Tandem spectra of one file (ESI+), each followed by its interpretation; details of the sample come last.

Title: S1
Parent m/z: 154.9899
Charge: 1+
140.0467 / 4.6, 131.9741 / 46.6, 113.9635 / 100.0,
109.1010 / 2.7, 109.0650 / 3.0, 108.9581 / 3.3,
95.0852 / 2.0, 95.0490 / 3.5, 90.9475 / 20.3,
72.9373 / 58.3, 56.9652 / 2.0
Reads as inorganic or metal-containing ion. Retention time: 2.2 min.

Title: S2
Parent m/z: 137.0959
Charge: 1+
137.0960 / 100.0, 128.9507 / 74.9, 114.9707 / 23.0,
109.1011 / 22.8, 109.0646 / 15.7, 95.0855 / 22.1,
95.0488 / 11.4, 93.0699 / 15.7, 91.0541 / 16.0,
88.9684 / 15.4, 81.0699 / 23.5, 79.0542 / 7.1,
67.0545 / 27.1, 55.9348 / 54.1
Ion formula C9H13O+; adduct and structure open. Retention time: 2.3 min.

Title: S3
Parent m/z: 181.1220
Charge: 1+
181.1216 / 17.0 C11H17O2+ (precursor), 163.1115 / 23.7 C11H15O+ (loss of H2O), 149.0598 / 26.9,
145.1013 / 6.5 C11H13+ (loss of 2 H2O), 140.0680 / 8.5, 135.1167 / 13.5 C10H15+ (loss of CH2O2),
135.0803 / 8.3 C9H11O+ (loss of C2H6O), 123.0415 / 8.1, 122.1048 / 8.0,
121.1010 / 100.0 C9H13+ (loss of C2H4O2), 121.0649 / 8.5 C8H9O+ (loss of C3H8O), 107.0852 / 12.3 C8H11+ (loss of C3H6O2),
93.0698 / 29.1 C7H9+ (loss of C4H8O2), 79.0544 / 7.1 C6H7+
C11H17O2+; most likely C11H16O2 as [M+H]+. No structure assigned. Retention time: 2.4 min.

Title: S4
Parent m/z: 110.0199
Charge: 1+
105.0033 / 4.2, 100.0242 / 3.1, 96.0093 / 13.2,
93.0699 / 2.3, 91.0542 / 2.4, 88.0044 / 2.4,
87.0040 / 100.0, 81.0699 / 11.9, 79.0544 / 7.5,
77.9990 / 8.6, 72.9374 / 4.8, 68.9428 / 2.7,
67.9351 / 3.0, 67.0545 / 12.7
Probably not a sample metabolite as such: magnesium adduct ion, MgC2H4N3O+. This scan alone may not settle the call. Retention time: 2.5 min.

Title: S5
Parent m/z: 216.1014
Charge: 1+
216.1016 / 38.0 C13H14NO2+ (precursor), 187.0768 / 2.4, 157.1006 / 3.2,
157.0263 / 20.2, 133.1241 / 2.3, 123.0441 / 3.9,
107.0492 / 3.4, 106.0731 / 6.6, 105.0698 / 100.0 C8H9+,
87.9979 / 2.2, 79.0544 / 2.5, 72.9914 / 2.1
Tentative composition C13H14NO2+. This ion alone may not settle the call. Retention time: 2.5 min.

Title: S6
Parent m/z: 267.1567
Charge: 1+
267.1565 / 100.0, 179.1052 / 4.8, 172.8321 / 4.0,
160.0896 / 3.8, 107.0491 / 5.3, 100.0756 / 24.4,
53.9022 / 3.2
Small ions: 100.0756 C5H10NO+. Retention time: 2.5 min.

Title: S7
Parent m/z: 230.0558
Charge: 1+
230.0560 / 100.0 C11H8N3O3+ (precursor), 187.0504 / 21.0 C10H7N2O2+ (loss of HNCO), 132.1208 / 6.0,
99.0440 / 7.3
C11H8N3O3+; most likely C11H7N3O3 as [M+H]+. No structure assigned. This scan alone may not settle the call. Retention time: 2.5 min.
Ranked candidates for C11H7N3O3 [M+H]+: 3-(2,4-dioxo-1H-quinazolin-6-yl)prop-2-ynamide, NC(=O)C#Cc1ccc2[nH]c(=O)[nH]c(=O)c2c1 (0.30); 1,7-dihydropyrimido[4,5-b]quinoline-2,4,6-trione, O=C1CC=Cc2nc3[nH]c(=O)[nH]c(=O)c3cc21 (0.05); none of these (0.65)

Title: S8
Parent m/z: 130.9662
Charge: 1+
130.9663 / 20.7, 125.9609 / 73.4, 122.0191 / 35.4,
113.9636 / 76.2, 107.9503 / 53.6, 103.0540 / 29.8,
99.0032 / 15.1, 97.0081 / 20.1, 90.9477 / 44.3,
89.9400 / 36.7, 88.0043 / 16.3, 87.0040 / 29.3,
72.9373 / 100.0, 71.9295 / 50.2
Probably not a sample metabolite as such: iron adduct ion, FeC2H5NO2+. Retention time: 2.6 min.

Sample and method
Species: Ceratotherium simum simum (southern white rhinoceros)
Acquired on: Q Exactive
Preparation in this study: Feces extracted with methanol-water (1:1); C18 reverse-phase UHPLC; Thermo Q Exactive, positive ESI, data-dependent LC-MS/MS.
Run details: material: feces; method: C18 reverse phase, positive ESI, Q Exactive; sex: male; health: healthy; extract: methanol-water (1:1)
Project: SD Zoo - Rhino fecal samples 2019
Accession: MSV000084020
